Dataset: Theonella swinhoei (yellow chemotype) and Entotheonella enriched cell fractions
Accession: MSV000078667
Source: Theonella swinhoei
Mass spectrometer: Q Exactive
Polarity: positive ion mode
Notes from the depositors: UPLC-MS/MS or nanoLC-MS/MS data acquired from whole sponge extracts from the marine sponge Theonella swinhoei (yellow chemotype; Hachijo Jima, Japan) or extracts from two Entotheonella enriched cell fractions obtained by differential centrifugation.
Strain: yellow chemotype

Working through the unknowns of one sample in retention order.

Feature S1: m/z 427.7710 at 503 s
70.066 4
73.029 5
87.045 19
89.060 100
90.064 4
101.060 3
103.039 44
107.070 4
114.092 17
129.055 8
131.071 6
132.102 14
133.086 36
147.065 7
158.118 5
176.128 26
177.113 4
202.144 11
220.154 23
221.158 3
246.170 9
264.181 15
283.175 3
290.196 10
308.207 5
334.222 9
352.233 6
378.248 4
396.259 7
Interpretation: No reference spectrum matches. No formula scored well. Fragments with one fitting formula: 103.039 C4H7O3+, 89.060 C4H9O2+, 87.045 C4H7O2+, 73.029 C3H5O2+.

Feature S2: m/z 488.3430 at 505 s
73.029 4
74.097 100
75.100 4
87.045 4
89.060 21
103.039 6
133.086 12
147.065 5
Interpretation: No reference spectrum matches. No formula scored well. Fragments with one fitting formula: 103.039 C4H7O3+, 89.060 C4H9O2+, 74.097 C4H12N+.

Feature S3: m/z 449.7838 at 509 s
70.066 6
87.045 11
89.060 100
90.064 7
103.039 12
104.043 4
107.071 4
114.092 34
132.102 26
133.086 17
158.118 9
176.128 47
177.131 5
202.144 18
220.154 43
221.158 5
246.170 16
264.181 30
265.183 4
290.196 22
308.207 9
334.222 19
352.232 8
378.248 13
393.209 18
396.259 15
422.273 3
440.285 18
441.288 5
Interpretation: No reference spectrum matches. No formula scored well. Fragments with one fitting formula: 114.092 C6H12NO+, 103.039 C4H7O3+, 89.060 C4H9O2+, 87.045 C4H7O2+, 70.066 C4H8N+.

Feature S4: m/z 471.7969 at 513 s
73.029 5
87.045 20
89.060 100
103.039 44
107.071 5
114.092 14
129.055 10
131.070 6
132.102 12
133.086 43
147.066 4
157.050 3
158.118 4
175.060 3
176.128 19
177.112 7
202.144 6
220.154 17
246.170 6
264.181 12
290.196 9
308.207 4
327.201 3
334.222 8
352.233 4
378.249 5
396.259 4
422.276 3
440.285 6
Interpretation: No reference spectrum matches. No formula scored well. Fragments with one fitting formula: 114.092 C6H12NO+, 103.039 C4H7O3+, 89.060 C4H9O2+, 87.045 C4H7O2+, 73.029 C3H5O2+.

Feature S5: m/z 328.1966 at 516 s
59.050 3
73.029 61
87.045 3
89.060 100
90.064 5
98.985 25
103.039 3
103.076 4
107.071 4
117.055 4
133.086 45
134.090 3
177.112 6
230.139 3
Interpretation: [M+NH4]+ of C13H26O8, probably O=COCCOCCOCCOCCOCCOCCO. Class: Carboxylic acids and derivatives. Confidence 0.73.
Annotated peaks: 73.029: C3H5O2+; 89.060: C4H9O2+ (piece *CCOCCO); 103.076: C5H11O2+; 177.112: C8H17O4+ (piece *CCOCCOCCOCCO)
Possible structures for C13H26O8 [M+NH4]+ (probability): 0.73 O=COCCOCCOCCOCCOCCOCCO; 0.27 something else

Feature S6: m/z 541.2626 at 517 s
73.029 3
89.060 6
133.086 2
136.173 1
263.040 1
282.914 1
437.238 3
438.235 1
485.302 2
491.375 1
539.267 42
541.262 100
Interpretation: Composition C22H46KO12+; not identified further. This ion alone may not settle the call.

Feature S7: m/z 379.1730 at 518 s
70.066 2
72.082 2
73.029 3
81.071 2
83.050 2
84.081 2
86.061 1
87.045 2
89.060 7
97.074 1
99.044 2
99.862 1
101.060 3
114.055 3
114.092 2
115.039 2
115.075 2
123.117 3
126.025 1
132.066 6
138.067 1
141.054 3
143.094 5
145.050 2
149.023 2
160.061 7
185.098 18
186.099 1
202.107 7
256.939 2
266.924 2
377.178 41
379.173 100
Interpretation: Composition C15H32KO8+; not identified further. This ion alone may not settle the call.

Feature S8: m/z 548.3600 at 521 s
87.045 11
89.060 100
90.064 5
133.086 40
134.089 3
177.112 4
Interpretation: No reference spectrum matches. Candidate ion formulas, none certain: C31H50NO7+ (score 0.73, explains 86%). Fragments with one fitting formula: 89.060 C4H9O2+, 87.045 C4H7O2+.

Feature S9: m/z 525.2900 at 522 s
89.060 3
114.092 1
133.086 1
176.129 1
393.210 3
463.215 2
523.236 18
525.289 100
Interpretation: Ion formula probably C22H46NaO12+.

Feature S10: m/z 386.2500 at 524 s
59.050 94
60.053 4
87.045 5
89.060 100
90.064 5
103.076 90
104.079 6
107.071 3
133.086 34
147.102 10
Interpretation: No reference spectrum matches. No formula scored well. Fragments with one fitting formula: 103.076 C5H11O2+, 89.060 C4H9O2+, 59.050 C3H7O+.

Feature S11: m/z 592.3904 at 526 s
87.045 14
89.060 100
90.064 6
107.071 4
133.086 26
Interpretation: Ion C26H58NO13+, likely [M+NH4]+ of C26H54O13; structure open. Class: Organooxygen compounds. Confidence 0.75.
Annotated peaks: 87.045: C4H7O2+; 89.060: C4H9O2+
Possible structures for C26H54O13 [M+NH4]+ (probability): 0.43 CCOCCOCCOCCOCCOCCOCCOCCOCCOCCOCCOCCOCCO; 0.05 OCCOCCOCCOCCOCCOCCCCOCCOCCOCCOCCOCCOCCO; 0.52 something else

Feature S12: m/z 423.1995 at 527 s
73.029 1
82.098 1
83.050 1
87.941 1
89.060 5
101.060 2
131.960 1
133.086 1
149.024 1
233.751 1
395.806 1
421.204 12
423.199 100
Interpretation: Composition C17H36KO9+; not identified further. This ion alone may not settle the call.

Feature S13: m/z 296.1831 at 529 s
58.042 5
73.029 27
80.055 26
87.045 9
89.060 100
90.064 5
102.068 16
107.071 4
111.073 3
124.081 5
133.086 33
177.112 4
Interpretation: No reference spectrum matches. No formula scored well. Fragments with one fitting formula: 89.060 C4H9O2+, 87.045 C4H7O2+, 73.029 C3H5O2+.

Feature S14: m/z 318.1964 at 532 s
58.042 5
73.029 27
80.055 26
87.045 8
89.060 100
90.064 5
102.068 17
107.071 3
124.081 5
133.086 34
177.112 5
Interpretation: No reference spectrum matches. No formula scored well. Fragments with one fitting formula: 89.060 C4H9O2+, 87.045 C4H7O2+, 73.029 C3H5O2+.

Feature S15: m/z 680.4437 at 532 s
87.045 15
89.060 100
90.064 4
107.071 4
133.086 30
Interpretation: Ion C30H66NO15+, likely [M+NH4]+ of C30H62O15; structure open. Class: Organooxygen compounds. Confidence 0.87.
Annotated peaks: 87.045: C4H7O2+; 89.060: C4H9O2+
Possible structures for C30H62O15 [M+NH4]+ (probability): 0.43 CCOCCOCCOCCOCCOCCOCCOCCOCCOCCOCCOCCOCCOCCOCCO; 0.17 OCCOCCOCCOCCOCCOCCOCCCCOCCOCCOCCOCCOCCOCCOCCO; 0.40 something else
